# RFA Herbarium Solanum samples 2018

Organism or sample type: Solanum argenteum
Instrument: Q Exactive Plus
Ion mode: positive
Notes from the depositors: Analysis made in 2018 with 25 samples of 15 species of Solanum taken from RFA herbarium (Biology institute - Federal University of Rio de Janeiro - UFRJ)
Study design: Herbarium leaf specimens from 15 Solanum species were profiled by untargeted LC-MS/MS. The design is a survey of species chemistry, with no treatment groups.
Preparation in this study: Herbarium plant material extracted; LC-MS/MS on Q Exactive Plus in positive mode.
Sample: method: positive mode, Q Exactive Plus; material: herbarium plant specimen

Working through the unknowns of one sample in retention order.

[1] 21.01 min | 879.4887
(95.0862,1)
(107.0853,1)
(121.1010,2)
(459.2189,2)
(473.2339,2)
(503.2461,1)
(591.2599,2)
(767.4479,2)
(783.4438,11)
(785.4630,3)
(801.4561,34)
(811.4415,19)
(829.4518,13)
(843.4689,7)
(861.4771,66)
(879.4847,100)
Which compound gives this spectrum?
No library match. No formula scored well. Losses from the precursor: H2O to 861.4771, 2 H2O to 843.4689.

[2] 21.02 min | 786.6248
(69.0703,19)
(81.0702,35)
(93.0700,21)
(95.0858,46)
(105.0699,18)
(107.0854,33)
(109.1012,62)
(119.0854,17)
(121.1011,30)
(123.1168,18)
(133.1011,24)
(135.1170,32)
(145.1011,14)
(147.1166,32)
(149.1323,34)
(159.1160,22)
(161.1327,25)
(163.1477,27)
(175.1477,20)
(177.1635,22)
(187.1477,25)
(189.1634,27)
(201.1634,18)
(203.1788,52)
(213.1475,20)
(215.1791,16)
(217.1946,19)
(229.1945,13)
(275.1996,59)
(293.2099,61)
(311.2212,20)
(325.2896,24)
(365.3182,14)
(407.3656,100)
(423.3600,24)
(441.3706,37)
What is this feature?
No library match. No formula scored well. Low-mass fragments fit 163.1477 C12H19+, 161.1327 C12H17+, 149.1323 C11H17+, 147.1166 C11H15+, 145.1011 C11H13+, 135.1170 C10H15+, 133.1011 C10H13+, 123.1168 C9H15+, 121.1011 C9H13+, 119.0854 C9H11+, 109.1012 C8H13+, 107.0854 C8H11+, 105.0699 C8H9+, 95.0858 C7H11+, 93.0700 C7H9+, 81.0702 C6H9+, 69.0703 C5H9+.

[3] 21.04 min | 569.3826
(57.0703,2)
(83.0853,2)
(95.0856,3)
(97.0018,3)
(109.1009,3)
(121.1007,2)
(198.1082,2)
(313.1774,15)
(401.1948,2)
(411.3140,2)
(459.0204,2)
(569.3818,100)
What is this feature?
The ion is C30H58NaO6S+. Another ion of the same compound would help confirm this.

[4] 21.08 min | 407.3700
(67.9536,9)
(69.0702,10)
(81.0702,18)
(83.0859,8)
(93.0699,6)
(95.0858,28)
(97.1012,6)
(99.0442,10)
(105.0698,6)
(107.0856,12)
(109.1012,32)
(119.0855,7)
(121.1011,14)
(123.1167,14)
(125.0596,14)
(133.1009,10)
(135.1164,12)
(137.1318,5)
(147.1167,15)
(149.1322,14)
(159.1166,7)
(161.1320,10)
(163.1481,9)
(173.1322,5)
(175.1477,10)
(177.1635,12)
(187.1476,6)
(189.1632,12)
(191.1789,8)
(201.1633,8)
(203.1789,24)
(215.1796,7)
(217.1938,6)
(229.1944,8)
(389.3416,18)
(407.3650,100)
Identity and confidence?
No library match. No formula scored well. Low-mass fragments fit 173.1322 C13H17+, 163.1481 C12H19+, 161.1320 C12H17+, 159.1166 C12H15+, 149.1322 C11H17+, 147.1167 C11H15+, 137.1318 C10H17+, 135.1164 C10H15+, 133.1009 C10H13+, 125.0596 C7H9O2+, 123.1167 C9H15+, 121.1011 C9H13+, 119.0855 C9H11+, 109.1012 C8H13+, 107.0856 C8H11+, 105.0698 C8H9+, 99.0442 C5H7O2+, 97.1012 C7H13+, 95.0858 C7H11+, 93.0699 C7H9+, 83.0859 C6H11+, 81.0702 C6H9+, 69.0702 C5H9+.

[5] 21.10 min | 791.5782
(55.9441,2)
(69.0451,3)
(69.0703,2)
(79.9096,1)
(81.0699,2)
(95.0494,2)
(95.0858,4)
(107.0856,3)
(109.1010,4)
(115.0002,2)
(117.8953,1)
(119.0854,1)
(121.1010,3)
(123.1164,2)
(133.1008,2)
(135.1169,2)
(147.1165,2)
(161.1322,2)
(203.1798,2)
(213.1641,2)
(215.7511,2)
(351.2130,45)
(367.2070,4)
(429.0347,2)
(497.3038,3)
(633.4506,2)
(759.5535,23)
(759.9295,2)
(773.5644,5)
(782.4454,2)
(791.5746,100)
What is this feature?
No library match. No formula scored well. Losses from the precursor: CH4O to 759.5535. Low-mass fragments fit 121.1010 C9H13+, 109.1010 C8H13+, 107.0856 C8H11+, 95.0858 C7H11+, 69.0451 C3H5N2+.

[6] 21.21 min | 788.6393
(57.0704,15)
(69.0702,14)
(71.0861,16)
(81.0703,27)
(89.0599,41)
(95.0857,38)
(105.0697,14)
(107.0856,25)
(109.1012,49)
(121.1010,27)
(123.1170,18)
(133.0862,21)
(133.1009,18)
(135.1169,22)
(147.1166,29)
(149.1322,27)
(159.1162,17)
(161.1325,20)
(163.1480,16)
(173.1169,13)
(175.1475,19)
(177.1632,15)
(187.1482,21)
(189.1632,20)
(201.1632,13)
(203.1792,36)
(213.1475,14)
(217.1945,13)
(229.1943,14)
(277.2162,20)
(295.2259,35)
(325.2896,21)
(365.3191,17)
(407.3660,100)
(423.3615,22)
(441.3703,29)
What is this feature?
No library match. No formula scored well. Low-mass fragments fit 173.1169 C9H17O3+, 163.1480 C12H19+, 161.1325 C12H17+, 159.1162 C12H15+, 149.1322 C11H17+, 147.1166 C11H15+, 135.1169 C10H15+, 133.1009 C10H13+, 133.0862 C6H13O3+, 123.1170 C9H15+, 121.1010 C9H13+, 109.1012 C8H13+, 107.0856 C8H11+, 105.0697 C8H9+, 95.0857 C7H11+, 89.0599 C4H9O2+, 81.0703 C6H9+, 69.0702 C5H9+. Often a marker: 133.0862 (polyethylene glycol unit), 89.0599 (polyethylene glycol unit); isomers are possible.

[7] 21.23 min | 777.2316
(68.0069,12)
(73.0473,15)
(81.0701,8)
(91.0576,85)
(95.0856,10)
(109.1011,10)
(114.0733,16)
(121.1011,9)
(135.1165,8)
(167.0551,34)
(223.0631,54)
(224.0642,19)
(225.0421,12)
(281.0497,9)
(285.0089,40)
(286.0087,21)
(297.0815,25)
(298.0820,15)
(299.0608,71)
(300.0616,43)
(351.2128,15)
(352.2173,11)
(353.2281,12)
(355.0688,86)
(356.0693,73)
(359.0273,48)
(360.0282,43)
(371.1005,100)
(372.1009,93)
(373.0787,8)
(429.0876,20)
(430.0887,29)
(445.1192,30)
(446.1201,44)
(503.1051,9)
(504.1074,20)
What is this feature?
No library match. No formula scored well. Low-mass fragments fit 135.1165 C10H15+, 121.1011 C9H13+, 109.1011 C8H13+, 95.0856 C7H11+, 81.0701 C6H9+.

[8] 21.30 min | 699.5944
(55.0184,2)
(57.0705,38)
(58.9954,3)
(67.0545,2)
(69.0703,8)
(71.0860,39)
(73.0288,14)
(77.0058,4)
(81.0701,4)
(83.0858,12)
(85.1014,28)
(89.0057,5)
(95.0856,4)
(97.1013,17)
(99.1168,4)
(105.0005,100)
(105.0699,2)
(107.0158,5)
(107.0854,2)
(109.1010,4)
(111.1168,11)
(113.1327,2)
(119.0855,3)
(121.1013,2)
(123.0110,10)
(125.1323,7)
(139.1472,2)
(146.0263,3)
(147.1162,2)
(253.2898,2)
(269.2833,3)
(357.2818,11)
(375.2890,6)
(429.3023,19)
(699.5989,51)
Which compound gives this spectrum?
C42H83O5S+; most likely C42H82O5S as [M+H]+. No structure assigned.
Possible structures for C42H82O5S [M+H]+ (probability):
- 26% octadecyl 3-(3-octadecoxy-3-oxopropyl)sulfinylpropanoate, CCCCCCCCCCCCCCCCCCOC(=O)CCS(=O)CCC(=O)OCCCCCCCCCCCCCCCCCC
- 74% other
Peaks:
- 57.0705 C4H9+
- 69.0703 C5H9+
- 71.0860 C5H11+
- 73.0288 C3H5O2+
- 81.0701 C6H9+
- 83.0858 C6H11+
- 85.1014 C6H13+
- 89.0057 C3H5OS+
- 95.0856 C7H11+
- 97.1013 C7H13+
- 105.0005 C3H5O2S+
- 107.0158 C3H7O2S+
- 109.1010 C8H13+
- 111.1168 C8H15+
- 123.0110 C3H7O3S+
- 125.1323 C9H17+
- 357.2818 C21H41O2S+
- 375.2890 C24H39O3+
- 429.3023 C24H45O4S+
- 699.5989 C42H83O5S+ (precursor)
